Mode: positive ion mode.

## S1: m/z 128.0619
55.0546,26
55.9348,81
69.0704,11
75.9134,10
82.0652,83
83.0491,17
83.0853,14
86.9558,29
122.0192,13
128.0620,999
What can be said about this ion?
Likely inorganic or metal-containing ion. A better scan would help confirm this. It comes off at 4.6 min.

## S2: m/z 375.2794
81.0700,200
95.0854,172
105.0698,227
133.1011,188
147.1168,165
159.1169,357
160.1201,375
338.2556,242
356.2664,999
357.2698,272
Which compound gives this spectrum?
By mass alone: 159.1169 C12H15+, 105.0698 C8H9+, 81.0700 C6H9+. It comes off at 4.7 min.

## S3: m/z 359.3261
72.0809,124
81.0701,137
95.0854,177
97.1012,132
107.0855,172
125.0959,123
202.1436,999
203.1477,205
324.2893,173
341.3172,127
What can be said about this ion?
Precursor loses H2O + NH3 to 324.2893. C20H43N2O3+; most likely C20H42N2O3 as [M+H]+. No structure assigned. A better scan would help confirm this. It comes off at 4.7 min.
Ranked candidates for C20H42N2O3 [M+H]+: NCCCCNC(=O)CCCCCCCCC(O)CCCCCCO (in silico), p=0.08 | NCCCCNC(=O)CCCCCCCC(O)CCCCCCCO (in silico), p=0.07 | not listed, p=0.85

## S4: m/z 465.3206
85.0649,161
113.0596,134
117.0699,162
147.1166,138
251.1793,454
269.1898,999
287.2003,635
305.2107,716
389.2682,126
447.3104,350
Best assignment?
Precursor loses H2O to 447.3104. C27H45O6+; most likely C27H44O6 as [M+H]+. No structure assigned. Class: Steroids and steroid derivatives. It comes off at 4.7 min.

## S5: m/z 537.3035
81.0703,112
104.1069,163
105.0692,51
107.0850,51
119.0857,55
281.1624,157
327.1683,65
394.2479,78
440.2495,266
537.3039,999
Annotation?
Fragments: 281.1624 C16H22N2NaO+, 104.1069 C5H14NO+, 81.0703 C6H9+. Ion formula probably C28H42N4NaO5+. It comes off at 4.7 min.

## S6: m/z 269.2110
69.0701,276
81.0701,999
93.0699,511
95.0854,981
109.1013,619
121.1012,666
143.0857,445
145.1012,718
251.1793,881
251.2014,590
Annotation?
Precursor loses H2O to 251.2014. Fragments: 95.0854 C7H11+, 81.0701 C6H9+. Ion formula probably C16H29O3+. It comes off at 4.7 min.

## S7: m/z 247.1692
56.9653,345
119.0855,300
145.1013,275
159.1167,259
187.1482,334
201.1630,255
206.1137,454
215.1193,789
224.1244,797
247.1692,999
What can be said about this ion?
Precursor loses CH2O2 to 201.1630, C2H4O2 to 187.1482. Ion formula C16H23O2+; adduct and structure open. It comes off at 4.6 min.

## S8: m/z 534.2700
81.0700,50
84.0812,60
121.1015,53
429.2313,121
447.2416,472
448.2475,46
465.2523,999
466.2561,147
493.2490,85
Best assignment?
By mass alone: 121.1015 C9H13+, 84.0812 C5H10N+. It comes off at 4.7 min.

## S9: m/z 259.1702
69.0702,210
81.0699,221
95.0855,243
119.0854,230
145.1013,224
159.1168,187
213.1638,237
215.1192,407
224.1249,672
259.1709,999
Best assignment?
Precursor loses CH2O2 to 213.1638. By mass alone: 145.1013 C11H13+, 119.0854 C9H11+, 95.0855 C7H11+. It comes off at 4.7 min.

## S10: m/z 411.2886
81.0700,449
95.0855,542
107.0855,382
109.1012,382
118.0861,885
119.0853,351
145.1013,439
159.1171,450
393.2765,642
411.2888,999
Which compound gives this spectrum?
Ion formula C27H39O3+; adduct and structure open. A better scan would help confirm this. It comes off at 4.7 min.
Ranked candidates: CC(=O)OC1CC2C3(C)CCCC(C)(C)C3CCC2(C)C2CC=C(C=O)C(C=O)C12C as [M+H-H2O]+, p=0.06 | CC(C=CC(O)C(C)(C)C(=O)O)C1CCC2C(=CC=C3CC(O)CC(O)C3)CCCC21C as [M+H-2H2O]+, p=0.03 | CC(=O)OC1CCC2(C)C3CCC4(C)C(CC5CCCCC54C(C)=O)C3CC3OC32C1 as [M+H-H2O]+, p=0.03 | not listed, p=0.88

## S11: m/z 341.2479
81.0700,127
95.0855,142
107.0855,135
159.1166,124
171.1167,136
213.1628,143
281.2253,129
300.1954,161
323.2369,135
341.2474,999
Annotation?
Precursor loses H2O to 323.2369. Peaks explained: 213.1628 C16H21+, 171.1167 C13H15+, 107.0855 C8H11+, 95.0855 C7H11+. C23H33O2+; most likely C23H36O4 as [M+H-2H2O]+. No structure assigned. Class: Steroids and steroid derivatives. It comes off at 4.6 min.
Ranked candidates for C23H36O4 [M+H-2H2O]+: CC(CC(=O)O)C1CCC2C3C=CC4CC(O)CCC4(C)C3CC(O)C12C, p=0.08 | CC(CC(=O)O)C1C=CC2C3C(O)CC4CC(O)CCC4(C)C3CCC12C (in silico), p=0.03 | not listed, p=0.89

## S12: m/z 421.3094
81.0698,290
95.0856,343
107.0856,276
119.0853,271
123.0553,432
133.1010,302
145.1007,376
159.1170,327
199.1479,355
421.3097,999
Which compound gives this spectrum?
Ion formula C29H41O2+; adduct and structure open. It comes off at 4.7 min.

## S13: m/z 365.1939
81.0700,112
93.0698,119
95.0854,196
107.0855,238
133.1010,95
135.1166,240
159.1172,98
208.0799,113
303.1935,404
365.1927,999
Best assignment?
By mass alone: 135.1166 C10H15+, 107.0855 C8H11+, 95.0854 C7H11+. It comes off at 4.8 min.

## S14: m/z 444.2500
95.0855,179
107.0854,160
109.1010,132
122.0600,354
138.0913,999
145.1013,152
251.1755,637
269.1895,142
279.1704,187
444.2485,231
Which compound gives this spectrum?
By mass alone: 138.0913 C8H12NO+, 122.0600 C7H8NO+, 95.0855 C7H11+. Ranked ion formulas (unconfirmed): C24H34N3O5+, score 0.09. It comes off at 4.7 min.

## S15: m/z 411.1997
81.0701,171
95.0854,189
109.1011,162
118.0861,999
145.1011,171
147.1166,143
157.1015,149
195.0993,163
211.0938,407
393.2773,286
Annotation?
Ion formula probably C19H32NaO8+. A better scan would help confirm this. It comes off at 4.7 min.
Ranked candidates for C19H32O8 [M+Na]+: 5a,6a-Epoxy-7E-megastigmene-3a,9e-diol 3-glucoside, CC(O)C=CC12OC1(C)CC(OC1OC(CO)C(O)C(O)C1O)CC2(C)C, p=0.11 | not listed, p=0.89

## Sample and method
Organism or sample type: Mus musculus
Acquired on: Q Exactive
Preparation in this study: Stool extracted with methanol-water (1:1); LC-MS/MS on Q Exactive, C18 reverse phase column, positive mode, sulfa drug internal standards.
Material: stool
Method: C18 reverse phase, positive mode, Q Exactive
Extract: methanol-water (1:1)
Treatment: MV
Latitude and longitude as deposited: 42.06 N, 87.67 W
Sleep: ad libitum
Time: pre sleep deprivation
Strain: C57BL/6N
Dataset: ONR Primary - Stool
